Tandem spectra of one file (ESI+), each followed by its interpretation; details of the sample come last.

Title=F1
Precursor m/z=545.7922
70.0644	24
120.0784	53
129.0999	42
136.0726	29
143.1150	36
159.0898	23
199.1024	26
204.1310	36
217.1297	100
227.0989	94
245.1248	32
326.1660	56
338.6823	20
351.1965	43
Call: Fragments with one fitting formula: 70.0644 C4H8N+. Possible markers: 70.0644 (proline immonium). Formula: undetermined. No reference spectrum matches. Retention 3.7 min.

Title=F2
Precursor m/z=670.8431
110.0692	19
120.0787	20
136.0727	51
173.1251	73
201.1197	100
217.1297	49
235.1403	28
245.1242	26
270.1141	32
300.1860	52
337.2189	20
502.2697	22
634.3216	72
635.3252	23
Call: Formula: undetermined. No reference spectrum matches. Retention 3.8 min.

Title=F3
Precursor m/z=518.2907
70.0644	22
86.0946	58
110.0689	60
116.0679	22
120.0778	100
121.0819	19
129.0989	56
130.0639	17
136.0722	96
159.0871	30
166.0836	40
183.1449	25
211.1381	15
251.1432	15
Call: Likely formula C26H39N5O6 ([M+H]+, ion C26H40N5O6+). This scan alone may not settle the call. Retention 3.8 min.
Annotated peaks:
- 70.0644 = C4H8N+
- 86.0946 = C5H12N+
- 130.0639 = C9H8N+
- 159.0871 = C5H11N4O2+
- 211.1381 = C6H19N4O4+
- 251.1432 = C18H19O+

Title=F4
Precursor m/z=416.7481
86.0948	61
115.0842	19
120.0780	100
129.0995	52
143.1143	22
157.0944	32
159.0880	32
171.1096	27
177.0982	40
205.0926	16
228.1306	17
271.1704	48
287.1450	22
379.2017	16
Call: Fragments with one fitting formula: 86.0948 C5H12N+. Possible markers: 86.0948 (leucine or isoleucine immonium). Formula: undetermined. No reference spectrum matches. Retention 3.8 min.

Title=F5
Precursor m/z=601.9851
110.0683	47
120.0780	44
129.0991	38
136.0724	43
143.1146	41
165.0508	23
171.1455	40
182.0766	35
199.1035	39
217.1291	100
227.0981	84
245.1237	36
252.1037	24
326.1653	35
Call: Formula: undetermined. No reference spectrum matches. Retention 3.8 min.

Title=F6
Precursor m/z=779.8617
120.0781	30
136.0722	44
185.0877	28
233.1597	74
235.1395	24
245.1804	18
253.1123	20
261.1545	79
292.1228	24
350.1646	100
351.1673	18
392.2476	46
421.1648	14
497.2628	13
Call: Formula: undetermined. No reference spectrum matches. Retention 3.8 min.

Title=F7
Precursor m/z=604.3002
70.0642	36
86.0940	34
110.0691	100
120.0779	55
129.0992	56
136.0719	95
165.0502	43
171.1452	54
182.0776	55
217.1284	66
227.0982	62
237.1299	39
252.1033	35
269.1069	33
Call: Fragments with one fitting formula: 70.0642 C4H8N+. Possible markers: 70.0642 (proline immonium). Formula: undetermined. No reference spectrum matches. Retention 3.8 min.

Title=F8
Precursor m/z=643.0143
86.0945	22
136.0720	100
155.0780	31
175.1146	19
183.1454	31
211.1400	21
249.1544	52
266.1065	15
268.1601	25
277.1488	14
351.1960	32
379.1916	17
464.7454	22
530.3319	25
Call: Fragments with one fitting formula: 86.0945 C5H12N+. Possible markers: 86.0945 (leucine or isoleucine immonium). Formula: undetermined. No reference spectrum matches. Retention 3.8 min.

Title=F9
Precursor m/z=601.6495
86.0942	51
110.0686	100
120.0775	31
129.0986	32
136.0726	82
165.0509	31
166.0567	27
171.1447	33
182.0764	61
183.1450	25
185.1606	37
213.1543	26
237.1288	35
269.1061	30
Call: Formula: undetermined. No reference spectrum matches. Retention 3.8 min.

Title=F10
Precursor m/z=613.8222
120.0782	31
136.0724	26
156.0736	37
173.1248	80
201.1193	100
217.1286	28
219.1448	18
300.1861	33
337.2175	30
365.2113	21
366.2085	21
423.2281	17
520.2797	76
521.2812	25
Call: Formula: undetermined. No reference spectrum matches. Retention 3.8 min.

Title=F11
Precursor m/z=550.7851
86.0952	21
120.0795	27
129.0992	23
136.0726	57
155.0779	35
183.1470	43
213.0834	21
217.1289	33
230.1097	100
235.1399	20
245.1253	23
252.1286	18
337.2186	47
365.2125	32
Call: Fragments with one fitting formula: 86.0952 C5H12N+. Possible markers: 86.0952 (leucine or isoleucine immonium). Formula: undetermined. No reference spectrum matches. Retention 3.9 min.

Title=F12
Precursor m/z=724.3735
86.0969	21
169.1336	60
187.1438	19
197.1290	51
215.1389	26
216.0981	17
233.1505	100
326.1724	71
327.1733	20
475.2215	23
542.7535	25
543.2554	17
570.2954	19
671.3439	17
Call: Fragments with one fitting formula: 86.0969 C5H12N+. Possible markers: 86.0969 (leucine or isoleucine immonium). Formula: undetermined. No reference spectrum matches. Retention 3.9 min.

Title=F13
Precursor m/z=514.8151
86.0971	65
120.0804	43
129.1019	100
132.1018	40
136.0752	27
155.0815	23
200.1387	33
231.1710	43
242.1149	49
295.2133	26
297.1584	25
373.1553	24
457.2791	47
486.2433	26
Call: Fragments with one fitting formula: 86.0971 C5H12N+. Possible markers: 86.0971 (leucine or isoleucine immonium). Formula: undetermined. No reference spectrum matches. Retention 3.9 min.

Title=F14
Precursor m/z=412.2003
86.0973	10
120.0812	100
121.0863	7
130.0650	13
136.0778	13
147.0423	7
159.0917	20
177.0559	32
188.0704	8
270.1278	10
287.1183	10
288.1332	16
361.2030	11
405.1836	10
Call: Fragments with one fitting formula: 130.0650 C9H8N+, 86.0973 C5H12N+. Formula: undetermined. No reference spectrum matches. Retention 3.9 min.

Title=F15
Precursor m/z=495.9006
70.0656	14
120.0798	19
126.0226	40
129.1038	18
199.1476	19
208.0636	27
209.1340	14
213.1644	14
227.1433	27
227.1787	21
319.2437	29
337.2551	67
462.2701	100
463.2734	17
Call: Fragments with one fitting formula: 70.0656 C4H8N+. Formula: undetermined. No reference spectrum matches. Retention 3.9 min.

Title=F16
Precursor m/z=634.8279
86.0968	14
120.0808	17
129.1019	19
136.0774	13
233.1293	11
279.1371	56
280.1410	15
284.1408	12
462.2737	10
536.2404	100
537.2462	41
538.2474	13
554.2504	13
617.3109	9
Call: Fragments with one fitting formula: 86.0968 C5H12N+. Formula: undetermined. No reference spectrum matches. Retention 3.9 min.

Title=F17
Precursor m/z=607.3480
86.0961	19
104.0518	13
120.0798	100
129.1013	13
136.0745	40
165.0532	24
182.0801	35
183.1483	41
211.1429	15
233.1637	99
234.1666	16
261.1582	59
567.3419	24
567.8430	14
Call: Fragments with one fitting formula: 86.0961 C5H12N+. Possible markers: 86.0961 (leucine or isoleucine immonium). Formula: undetermined. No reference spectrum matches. Retention 4.0 min.

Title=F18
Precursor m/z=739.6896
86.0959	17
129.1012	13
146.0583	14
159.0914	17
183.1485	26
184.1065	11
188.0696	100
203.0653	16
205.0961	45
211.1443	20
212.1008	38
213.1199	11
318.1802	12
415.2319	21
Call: Fragments with one fitting formula: 86.0959 C5H12N+. Possible markers: 86.0959 (leucine or isoleucine immonium). Formula: undetermined. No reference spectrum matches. Retention 4.0 min.

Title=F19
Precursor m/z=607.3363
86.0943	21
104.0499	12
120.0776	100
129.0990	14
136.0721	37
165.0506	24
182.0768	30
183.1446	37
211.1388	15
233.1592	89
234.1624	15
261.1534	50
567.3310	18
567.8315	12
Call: Fragments with one fitting formula: 104.0499 C7H6N+. Formula: undetermined. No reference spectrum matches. Retention 4.0 min.

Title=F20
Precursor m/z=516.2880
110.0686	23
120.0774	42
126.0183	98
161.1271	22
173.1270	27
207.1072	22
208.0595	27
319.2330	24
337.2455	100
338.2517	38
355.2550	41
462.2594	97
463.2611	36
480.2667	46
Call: Losses from the precursor: 2 H2O to 480.2667. Fragments with one fitting formula: 126.0183 C5H4NO3+. Formula: undetermined. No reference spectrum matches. Retention 4.0 min.

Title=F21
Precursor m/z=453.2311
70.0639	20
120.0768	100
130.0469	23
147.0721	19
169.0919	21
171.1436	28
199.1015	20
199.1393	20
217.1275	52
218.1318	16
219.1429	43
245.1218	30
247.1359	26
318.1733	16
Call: Fragments with one fitting formula: 70.0639 C4H8N+. Possible markers: 70.0639 (proline immonium). Formula: undetermined. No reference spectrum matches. Retention 4.0 min.

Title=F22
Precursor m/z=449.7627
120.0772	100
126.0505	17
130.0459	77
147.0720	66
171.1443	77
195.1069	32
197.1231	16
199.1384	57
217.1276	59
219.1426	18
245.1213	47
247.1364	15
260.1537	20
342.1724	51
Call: Formula: undetermined. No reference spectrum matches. Retention 4.0 min.

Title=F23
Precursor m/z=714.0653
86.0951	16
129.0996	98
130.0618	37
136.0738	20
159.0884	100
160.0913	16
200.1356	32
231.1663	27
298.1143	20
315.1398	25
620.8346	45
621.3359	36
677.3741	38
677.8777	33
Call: Fragments with one fitting formula: 86.0951 C5H12N+. Possible markers: 86.0951 (leucine or isoleucine immonium). Formula: undetermined. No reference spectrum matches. Retention 4.1 min.

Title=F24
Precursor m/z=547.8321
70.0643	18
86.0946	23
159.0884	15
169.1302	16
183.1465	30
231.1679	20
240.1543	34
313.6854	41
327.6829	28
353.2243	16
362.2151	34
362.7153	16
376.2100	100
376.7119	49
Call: Fragments with one fitting formula: 86.0946 C5H12N+, 70.0643 C4H8N+. Possible markers: 86.0946 (leucine or isoleucine immonium), 70.0643 (proline immonium). Formula: undetermined. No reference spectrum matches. Retention 4.1 min.

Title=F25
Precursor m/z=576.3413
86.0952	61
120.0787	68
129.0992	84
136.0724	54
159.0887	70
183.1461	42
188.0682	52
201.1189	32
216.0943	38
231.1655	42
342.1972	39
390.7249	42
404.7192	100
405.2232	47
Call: Fragments with one fitting formula: 86.0952 C5H12N+. Possible markers: 86.0952 (leucine or isoleucine immonium). Formula: undetermined. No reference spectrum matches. Retention 4.1 min.

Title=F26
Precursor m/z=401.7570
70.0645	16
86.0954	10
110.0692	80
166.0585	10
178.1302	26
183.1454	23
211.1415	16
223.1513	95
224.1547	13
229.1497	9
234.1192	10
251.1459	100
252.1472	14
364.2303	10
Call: Fragments with one fitting formula: 86.0954 C5H12N+, 70.0645 C4H8N+. Possible markers: 70.0645 (proline immonium). Formula: undetermined. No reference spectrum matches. Retention 4.1 min.

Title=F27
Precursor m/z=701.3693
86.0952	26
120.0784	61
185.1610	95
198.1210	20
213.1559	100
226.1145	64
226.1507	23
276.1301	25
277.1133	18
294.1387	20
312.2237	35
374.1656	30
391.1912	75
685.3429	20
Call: Fragments with one fitting formula: 86.0952 C5H12N+. Possible markers: 86.0952 (leucine or isoleucine immonium). Formula: undetermined. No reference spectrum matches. Retention 4.2 min.

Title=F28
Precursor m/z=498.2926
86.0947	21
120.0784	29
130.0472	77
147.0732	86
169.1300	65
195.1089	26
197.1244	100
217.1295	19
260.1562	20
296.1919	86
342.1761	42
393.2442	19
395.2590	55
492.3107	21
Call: Fragments with one fitting formula: 86.0947 C5H12N+. Possible markers: 86.0947 (leucine or isoleucine immonium). Formula: undetermined. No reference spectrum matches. Retention 4.2 min.

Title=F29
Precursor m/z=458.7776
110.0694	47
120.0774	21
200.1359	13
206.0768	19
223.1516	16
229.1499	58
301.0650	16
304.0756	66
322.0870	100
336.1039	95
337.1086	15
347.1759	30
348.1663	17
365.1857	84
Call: Formula: undetermined. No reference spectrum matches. Retention 4.2 min.

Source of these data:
Source: Mus musculus
Mass spectrometer: impact
Method: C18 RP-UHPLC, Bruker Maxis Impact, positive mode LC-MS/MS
Keywords: GNPS, Metabolomics, mus musculus
